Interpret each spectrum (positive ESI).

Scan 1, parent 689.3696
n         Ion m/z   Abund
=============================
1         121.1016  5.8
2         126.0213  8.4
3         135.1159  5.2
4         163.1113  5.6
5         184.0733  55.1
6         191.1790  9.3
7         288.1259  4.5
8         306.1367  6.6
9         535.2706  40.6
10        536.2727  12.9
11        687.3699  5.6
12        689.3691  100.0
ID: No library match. No formula scored well. By mass alone: 135.1159 C10H15+, 121.1016 C9H13+. Retention 17.2 min.

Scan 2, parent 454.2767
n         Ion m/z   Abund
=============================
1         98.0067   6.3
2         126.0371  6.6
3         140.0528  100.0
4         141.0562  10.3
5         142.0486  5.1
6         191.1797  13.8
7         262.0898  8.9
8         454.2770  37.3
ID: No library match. Tentative formulas, best first: C28H40NO2S+ 0.31. By mass alone: 142.0486 C6H8NO3+. Retention 17.4 min.

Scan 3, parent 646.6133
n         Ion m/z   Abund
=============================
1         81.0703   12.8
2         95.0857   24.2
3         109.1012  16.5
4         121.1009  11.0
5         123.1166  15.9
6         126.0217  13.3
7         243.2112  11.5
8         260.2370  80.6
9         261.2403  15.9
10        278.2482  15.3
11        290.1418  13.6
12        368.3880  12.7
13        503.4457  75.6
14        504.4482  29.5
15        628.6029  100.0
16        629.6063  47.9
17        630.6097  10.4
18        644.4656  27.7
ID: Ion C42H80NO3+, likely [M+H]+ of C42H79NO3; structure open. Estimated probability 0.99. Retention 17.5 min.
Fragment ions: 628.6029 C42H78NO2+ (H2O lost); 503.4457 C33H59O3+; 368.3880 C24H50NO+; 278.2482 C18H32NO+; 260.2370 C18H30N+; 243.2112 C18H27+; 123.1166 C9H15+; 121.1009 C9H13+; 109.1012 C8H13+; 95.0857 C7H11+; 81.0703 C6H9+

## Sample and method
Source: Smenospongia (sponge)
Setting: Florida Keys
Method: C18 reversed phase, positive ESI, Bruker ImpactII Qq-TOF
Extract: dichloromethane-methanol (1:1)
Material: frozen sponge tissue
Project: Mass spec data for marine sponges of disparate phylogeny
Tags: Marine sponge, Natural products
